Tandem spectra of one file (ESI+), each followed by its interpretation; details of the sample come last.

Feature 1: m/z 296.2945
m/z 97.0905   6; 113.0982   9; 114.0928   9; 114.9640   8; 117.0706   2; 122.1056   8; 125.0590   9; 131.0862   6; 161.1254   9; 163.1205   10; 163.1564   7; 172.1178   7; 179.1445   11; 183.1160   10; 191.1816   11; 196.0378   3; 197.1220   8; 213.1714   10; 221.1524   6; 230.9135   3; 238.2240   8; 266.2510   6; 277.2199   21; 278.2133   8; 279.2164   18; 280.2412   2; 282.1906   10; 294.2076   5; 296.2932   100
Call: Small ions: 114.0928 C6H12NO+. RT = 450 s

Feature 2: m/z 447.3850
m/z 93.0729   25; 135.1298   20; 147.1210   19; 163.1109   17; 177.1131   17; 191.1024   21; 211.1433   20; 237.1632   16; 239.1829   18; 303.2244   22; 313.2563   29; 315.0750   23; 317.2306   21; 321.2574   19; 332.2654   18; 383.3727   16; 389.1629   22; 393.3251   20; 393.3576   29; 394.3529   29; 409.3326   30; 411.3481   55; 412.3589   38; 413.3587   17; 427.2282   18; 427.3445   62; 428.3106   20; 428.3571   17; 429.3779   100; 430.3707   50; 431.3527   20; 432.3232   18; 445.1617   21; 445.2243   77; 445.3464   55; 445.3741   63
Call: Precursor loses H2O to 429.3779, 3 H2O to 393.3576, CH2O2 + H2O to 383.3727. RT = 454 s

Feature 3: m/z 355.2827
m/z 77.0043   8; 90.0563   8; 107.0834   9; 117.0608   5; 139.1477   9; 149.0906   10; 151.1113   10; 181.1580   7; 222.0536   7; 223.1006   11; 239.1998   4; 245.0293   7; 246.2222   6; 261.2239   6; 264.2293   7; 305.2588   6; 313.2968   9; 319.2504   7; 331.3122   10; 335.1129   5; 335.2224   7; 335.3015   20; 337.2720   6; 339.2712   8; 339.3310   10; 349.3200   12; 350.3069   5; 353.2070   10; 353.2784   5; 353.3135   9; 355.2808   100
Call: Best ion formula, uncertain: C21H39O4+. This scan alone may not settle the call. RT = 452 s

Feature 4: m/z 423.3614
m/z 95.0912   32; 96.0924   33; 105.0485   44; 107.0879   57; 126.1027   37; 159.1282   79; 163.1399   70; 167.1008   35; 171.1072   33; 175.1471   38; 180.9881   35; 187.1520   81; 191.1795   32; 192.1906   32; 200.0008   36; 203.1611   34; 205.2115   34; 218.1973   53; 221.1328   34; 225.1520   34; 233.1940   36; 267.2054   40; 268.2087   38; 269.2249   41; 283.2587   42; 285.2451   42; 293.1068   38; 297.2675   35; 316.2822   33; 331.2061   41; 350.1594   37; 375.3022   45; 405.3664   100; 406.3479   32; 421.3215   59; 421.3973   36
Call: Best ion formula, uncertain: C30H47O+. Another ion of the same compound would help confirm this. Some main peaks are unassigned, so the spectrum may be mixed. RT = 454 s

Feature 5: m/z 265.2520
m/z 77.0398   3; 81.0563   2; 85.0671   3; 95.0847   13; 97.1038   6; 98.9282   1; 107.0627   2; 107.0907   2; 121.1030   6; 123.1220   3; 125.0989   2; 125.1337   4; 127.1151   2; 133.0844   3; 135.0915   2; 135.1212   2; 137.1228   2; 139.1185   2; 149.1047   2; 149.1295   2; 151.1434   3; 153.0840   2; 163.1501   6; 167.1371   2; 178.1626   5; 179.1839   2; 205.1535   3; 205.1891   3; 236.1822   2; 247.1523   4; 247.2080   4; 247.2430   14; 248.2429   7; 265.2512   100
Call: Ion formula C18H33O+; adduct and structure open. RT = 462 s

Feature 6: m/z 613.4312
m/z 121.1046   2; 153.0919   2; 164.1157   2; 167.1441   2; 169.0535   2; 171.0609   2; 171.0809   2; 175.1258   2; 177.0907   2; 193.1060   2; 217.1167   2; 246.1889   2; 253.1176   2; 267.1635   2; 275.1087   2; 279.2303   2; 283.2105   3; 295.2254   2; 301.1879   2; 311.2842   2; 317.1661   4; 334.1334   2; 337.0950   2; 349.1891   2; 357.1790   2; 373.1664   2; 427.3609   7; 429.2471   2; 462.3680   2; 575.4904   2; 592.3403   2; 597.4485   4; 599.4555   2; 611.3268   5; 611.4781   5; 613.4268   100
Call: Best ion formula, uncertain: C32H62NaO9+. Another ion of the same compound would help confirm this. RT = 460 s

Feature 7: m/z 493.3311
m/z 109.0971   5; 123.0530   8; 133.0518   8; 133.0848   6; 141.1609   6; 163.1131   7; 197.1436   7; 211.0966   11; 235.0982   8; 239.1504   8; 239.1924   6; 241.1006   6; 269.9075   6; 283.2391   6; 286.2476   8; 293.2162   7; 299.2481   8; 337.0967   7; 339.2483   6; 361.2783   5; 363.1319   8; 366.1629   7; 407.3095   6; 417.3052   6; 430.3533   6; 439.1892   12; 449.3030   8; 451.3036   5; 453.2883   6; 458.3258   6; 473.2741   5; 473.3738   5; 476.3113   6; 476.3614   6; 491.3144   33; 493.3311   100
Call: Best ion formula, uncertain: C30H46NaO4+. Another ion of the same compound would help confirm this. RT = 434 s

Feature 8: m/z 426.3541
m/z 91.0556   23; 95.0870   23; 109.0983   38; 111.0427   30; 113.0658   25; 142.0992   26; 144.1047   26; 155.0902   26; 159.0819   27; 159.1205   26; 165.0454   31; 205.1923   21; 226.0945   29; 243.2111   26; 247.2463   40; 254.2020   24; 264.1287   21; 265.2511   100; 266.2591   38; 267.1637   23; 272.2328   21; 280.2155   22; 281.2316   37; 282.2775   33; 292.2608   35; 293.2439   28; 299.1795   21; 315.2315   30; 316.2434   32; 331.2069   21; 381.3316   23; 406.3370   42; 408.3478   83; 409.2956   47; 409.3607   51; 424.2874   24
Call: Best ion formula, uncertain: C25H48NO4+. This scan alone may not settle the call. Some main peaks are unassigned, so the spectrum may be mixed. RT = 457 s

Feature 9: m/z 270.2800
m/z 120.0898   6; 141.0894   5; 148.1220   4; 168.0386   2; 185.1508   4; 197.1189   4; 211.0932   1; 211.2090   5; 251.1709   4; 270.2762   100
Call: Precursor loses C3H9N to 211.2090. RT = 440 s

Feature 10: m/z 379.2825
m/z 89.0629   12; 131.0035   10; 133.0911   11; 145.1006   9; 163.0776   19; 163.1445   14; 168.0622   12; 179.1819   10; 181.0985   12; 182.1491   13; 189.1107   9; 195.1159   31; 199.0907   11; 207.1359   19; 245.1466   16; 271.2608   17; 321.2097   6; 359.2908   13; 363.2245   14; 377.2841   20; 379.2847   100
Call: Ion formula C21H40NaO4+; adduct and structure open. Another ion of the same compound would help confirm this. RT = 441 s

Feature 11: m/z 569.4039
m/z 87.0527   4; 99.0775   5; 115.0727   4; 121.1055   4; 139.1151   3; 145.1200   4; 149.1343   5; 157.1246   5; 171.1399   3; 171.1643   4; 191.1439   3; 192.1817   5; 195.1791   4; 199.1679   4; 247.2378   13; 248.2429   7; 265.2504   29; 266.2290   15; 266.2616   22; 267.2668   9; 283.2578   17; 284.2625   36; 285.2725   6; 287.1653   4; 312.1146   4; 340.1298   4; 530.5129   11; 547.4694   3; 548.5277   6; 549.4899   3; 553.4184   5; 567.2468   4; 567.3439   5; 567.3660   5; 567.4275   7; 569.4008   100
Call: Small ions: 171.1399 C10H19O2+, 149.1343 C11H17+. RT = 462 s

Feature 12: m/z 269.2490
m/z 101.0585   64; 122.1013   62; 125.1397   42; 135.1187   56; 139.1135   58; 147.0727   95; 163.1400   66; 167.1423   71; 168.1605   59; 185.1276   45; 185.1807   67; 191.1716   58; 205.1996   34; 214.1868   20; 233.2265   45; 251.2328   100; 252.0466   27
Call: Best ion formula, uncertain: C17H33O2+. This scan alone may not settle the call. Some main peaks are unassigned, so the spectrum may be mixed. RT = 447 s

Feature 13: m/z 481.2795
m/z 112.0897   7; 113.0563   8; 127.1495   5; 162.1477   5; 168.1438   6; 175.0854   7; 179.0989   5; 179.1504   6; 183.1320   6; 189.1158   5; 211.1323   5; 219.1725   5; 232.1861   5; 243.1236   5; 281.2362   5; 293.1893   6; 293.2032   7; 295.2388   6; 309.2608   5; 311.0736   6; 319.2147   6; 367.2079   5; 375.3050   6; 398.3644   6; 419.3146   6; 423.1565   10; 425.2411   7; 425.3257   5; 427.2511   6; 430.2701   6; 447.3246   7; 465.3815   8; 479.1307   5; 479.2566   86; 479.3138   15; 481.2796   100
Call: Best ion formula, uncertain: C24H42NaO8+. Another ion of the same compound would help confirm this. RT = 449 s

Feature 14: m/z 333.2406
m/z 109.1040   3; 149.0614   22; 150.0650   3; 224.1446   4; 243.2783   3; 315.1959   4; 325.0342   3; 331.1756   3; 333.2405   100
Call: Best ion formula, uncertain: C21H33O3+. This scan alone may not settle the call. RT = 436 s

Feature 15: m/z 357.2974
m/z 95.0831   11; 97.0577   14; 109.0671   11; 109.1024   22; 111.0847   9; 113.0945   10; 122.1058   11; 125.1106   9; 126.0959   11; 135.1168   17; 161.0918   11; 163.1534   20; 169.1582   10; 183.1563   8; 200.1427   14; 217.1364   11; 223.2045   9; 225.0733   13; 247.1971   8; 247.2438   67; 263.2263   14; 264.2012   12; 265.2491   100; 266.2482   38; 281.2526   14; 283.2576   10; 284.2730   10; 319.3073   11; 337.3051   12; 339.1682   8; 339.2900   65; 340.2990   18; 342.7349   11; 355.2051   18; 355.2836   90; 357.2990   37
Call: Best ion formula, uncertain: C21H41O4+. RT = 435 s

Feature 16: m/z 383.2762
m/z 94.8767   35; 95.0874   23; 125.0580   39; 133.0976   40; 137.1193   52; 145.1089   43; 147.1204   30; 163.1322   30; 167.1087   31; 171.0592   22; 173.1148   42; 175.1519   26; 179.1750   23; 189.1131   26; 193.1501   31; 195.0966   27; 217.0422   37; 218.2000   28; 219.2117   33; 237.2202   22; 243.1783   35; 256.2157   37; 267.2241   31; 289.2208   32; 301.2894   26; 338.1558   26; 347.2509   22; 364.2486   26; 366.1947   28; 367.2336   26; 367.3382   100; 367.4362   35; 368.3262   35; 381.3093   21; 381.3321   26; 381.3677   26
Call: Precursor loses C6H10O4 to 237.2202. Small ions: 163.1322 C8H19O3+. RT = 445 s

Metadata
Source given for the study: environmental samples
Mass spectrometer: maXis
Study design: Soil swabs were collected near human cadavers placed outdoors at three facilities across four seasons to follow metabolite changes during decomposition. Blank swabs and solvent blanks were included.
This injection: setting: temperate forest facility; material: soil swab near human cadaver; treatment: cadaver decomposition; method: reverse phase C18, positive ESI, maXis II
Dataset: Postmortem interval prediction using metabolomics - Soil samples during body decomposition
